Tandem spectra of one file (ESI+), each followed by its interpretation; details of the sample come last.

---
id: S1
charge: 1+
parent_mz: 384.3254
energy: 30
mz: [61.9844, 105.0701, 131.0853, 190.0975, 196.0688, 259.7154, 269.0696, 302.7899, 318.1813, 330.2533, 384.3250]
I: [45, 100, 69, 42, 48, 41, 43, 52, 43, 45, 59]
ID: Tentative composition C26H42NO+. Some main peaks are unassigned, so the spectrum may be mixed. tR 7.5 min.

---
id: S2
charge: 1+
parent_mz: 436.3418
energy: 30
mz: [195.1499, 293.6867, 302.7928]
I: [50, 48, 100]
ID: Tentative composition C26H46NO4+. This ion alone may not settle the call. Some main peaks are unassigned, so the spectrum may be mixed. tR 7.6 min.

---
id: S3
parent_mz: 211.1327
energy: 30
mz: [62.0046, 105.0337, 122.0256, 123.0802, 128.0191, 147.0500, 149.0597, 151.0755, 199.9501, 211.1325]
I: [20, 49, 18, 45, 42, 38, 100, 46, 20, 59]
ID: Ion C12H19O3+, likely [M+H]+ of C12H18O3; structure open. tR 7.5 min.
Peak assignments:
  105.0337 C7H5O+
  123.0802 C8H11O+ (C4H8O2 lost)
  149.0597 C9H9O2+ (C3H10O lost)
  151.0755 C9H11O2+ (C3H8O lost)
  211.1325 C12H19O3+ precursor

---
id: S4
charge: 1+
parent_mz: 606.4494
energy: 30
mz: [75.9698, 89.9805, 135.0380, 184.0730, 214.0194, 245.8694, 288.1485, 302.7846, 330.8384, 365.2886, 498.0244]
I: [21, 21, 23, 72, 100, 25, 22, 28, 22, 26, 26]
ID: Tentative composition C32H65NO7P+. A better scan would help confirm this. tR 7.5 min.

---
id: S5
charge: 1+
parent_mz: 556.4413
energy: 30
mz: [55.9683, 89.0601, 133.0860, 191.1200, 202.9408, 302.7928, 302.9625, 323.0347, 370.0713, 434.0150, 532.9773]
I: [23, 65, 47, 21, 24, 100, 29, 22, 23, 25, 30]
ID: Tentative composition C28H62NO9+. Some main peaks are unassigned, so the spectrum may be mixed. tR 7.6 min.

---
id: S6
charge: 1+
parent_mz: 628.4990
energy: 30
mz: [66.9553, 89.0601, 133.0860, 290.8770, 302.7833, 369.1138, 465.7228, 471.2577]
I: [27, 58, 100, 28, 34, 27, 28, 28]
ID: Tentative composition C32H70NO10+. Some main peaks are unassigned, so the spectrum may be mixed. tR 7.6 min.

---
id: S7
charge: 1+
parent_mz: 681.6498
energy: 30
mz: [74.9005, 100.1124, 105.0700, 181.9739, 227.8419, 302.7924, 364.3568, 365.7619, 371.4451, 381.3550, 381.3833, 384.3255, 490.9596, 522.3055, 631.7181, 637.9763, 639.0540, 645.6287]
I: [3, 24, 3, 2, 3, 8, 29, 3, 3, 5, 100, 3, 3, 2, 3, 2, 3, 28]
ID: The ion is C42H85N2O4+. tR 7.6 min.

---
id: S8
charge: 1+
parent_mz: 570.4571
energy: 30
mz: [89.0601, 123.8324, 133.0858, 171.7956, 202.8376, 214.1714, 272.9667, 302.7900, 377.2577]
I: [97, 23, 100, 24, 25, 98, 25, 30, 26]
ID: Not annotated. tR 7.6 min.

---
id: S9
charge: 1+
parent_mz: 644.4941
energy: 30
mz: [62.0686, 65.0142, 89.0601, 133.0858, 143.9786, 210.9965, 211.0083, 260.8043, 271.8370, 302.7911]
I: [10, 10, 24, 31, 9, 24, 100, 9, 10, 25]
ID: Tentatively CCCCCCCCCCCCOCCOCCOCCOCCOCCOCCOCCOCCOCCOCCO or a related isomer (C32H66O11, [M+NH4]+). tR 7.7 min.
Peak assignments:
  89.0601 C4H9O2+
  133.0858 C6H13O3+
  211.0083 C5H7O9+

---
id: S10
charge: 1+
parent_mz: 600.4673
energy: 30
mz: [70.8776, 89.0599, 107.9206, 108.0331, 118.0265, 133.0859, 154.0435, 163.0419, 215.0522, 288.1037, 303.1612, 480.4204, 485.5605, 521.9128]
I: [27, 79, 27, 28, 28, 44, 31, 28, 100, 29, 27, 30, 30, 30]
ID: The ion is C30H66NO10+. Some main peaks are unassigned, so the spectrum may be mixed. tR 7.5 min.

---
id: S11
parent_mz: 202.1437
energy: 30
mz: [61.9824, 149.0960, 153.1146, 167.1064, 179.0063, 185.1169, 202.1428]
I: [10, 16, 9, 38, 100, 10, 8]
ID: Tentative composition C10H20NO3+. The call may need more than this one scan. The spectrum may be mixed. tR 7.6 min.

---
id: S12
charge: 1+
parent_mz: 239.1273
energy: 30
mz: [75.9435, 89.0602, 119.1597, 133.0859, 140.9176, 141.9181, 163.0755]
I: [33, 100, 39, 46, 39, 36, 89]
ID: Tentative composition C13H19O4+. The call may need more than this one scan. The spectrum may be mixed. tR 7.5 min.
Peak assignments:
  89.0602 C4H9O2+
  133.0859 C6H13O3+
  163.0755 C10H11O2+ (C3H8O2 lost)

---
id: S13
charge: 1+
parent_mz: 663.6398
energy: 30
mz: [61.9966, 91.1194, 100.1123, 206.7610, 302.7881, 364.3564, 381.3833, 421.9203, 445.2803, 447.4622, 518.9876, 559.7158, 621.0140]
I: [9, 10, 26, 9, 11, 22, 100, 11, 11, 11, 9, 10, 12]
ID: Tentative composition C42H83N2O3+. This ion alone may not settle the call. tR 7.6 min.

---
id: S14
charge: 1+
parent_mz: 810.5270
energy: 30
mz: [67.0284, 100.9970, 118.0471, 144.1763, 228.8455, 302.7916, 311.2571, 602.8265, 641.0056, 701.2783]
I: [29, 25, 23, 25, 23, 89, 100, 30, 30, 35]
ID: Tentative composition C44H77NO10P+. Some main peaks are unassigned, so the spectrum may be mixed. tR 7.6 min.

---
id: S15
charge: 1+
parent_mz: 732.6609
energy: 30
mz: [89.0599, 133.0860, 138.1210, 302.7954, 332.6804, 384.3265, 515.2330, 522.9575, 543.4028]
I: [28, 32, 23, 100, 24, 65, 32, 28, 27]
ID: Unknown. tR 7.7 min.

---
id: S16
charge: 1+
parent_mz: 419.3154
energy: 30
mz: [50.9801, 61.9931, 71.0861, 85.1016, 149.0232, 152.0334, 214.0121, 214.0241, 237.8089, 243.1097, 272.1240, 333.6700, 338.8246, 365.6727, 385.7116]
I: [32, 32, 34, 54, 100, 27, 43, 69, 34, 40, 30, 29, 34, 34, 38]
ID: Tentatively Diisononyl phthalate, CC(C)CCCCCCOC(=O)c1ccccc1C(=O)OCCCCCCC(C)C or a related isomer (C26H42O4, [M+H]+). Some main peaks are unassigned, so the spectrum may be mixed. tR 7.5 min.

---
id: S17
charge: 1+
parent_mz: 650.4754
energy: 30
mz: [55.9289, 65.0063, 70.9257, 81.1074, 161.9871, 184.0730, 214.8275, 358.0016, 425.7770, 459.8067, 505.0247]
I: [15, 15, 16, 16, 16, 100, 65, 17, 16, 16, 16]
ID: Probably PC 26:0, C34H68NO8P, as [M+H]+. Some main peaks are unassigned, so the spectrum may be mixed. tR 7.6 min.

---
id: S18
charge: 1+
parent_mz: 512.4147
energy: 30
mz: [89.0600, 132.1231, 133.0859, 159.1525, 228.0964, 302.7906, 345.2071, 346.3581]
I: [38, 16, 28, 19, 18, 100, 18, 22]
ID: Tentative composition C26H58NO8+. Some main peaks are unassigned, so the spectrum may be mixed. tR 7.5 min.

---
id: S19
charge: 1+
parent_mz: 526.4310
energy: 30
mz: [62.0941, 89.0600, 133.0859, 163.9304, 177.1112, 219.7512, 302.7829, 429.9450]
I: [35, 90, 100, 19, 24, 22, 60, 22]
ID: Tentative composition C27H60NO8+. tR 7.6 min.

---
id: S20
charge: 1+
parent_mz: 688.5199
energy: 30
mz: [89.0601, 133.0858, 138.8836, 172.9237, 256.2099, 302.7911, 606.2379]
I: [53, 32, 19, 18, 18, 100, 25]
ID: Tentative composition C34H74NO12+. Some main peaks are unassigned, so the spectrum may be mixed. tR 7.7 min.

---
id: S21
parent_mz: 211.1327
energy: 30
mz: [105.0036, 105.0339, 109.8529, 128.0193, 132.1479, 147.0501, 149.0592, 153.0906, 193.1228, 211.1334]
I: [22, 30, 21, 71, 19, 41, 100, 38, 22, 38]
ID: The ion is C12H19O3+. A better scan would help confirm this. tR 7.7 min.
Peak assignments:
  105.0339 C7H5O+
  149.0592 C9H9O2+ (C3H10O lost)
  153.0906 C9H13O2+ (C3H6O lost)
  193.1228 C12H17O2+ (H2O lost)
  211.1334 C12H19O3+ precursor

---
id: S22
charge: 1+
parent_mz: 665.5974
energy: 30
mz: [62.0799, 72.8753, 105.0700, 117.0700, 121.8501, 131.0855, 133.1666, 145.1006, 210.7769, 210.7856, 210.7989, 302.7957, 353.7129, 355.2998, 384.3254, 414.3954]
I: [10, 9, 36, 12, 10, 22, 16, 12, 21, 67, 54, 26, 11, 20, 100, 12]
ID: No confident match or formula. tR 7.6 min.

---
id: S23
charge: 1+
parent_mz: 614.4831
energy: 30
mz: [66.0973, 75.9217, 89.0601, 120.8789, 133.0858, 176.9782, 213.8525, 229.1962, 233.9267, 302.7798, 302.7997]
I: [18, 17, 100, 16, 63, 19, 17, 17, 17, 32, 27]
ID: Tentative composition C31H68NO10+. tR 7.6 min.
Ranked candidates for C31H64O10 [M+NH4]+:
  0.16 CCCCCCCCCCCCCOCCOCCOCCOCCOCCOCCOCCOCCOCCO
  0.84 none of these
Peak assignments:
  89.0601 C4H9O2+
  133.0858 C6H13O3+
  229.1962 C17H25+

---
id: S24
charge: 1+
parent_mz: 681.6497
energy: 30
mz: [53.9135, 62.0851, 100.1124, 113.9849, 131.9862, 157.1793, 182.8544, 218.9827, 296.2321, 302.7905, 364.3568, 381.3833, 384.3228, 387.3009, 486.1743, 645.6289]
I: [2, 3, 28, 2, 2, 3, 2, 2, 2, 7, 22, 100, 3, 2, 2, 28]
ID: The ion is C42H85N2O4+. tR 7.5 min.

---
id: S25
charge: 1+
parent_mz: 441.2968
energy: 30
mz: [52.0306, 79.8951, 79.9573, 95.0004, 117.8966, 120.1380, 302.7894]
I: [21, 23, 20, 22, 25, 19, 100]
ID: Tentative composition C26H42NaO4+. This ion alone may not settle the call. Some main peaks are unassigned, so the spectrum may be mixed. tR 7.5 min.

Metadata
Acquired on: Thermo Q Exactive HF-X Orbitrap
Study design: Hep3B liver cells expressing wild type or I148M mutant PNPLA3 were grown with or without oleic acid to study effects on the cellular lipidome. The design crosses genotype with oleic acid supplementation, with three biological replicates and technical injections each.
Run type: pooled QC
Method: data-dependent MS2, positive mode
Run details: chromatography: Reversed phase; Thermo Accucore C30 (150 x 2.1mm,2.6um); material: Hep3B Cells
Project: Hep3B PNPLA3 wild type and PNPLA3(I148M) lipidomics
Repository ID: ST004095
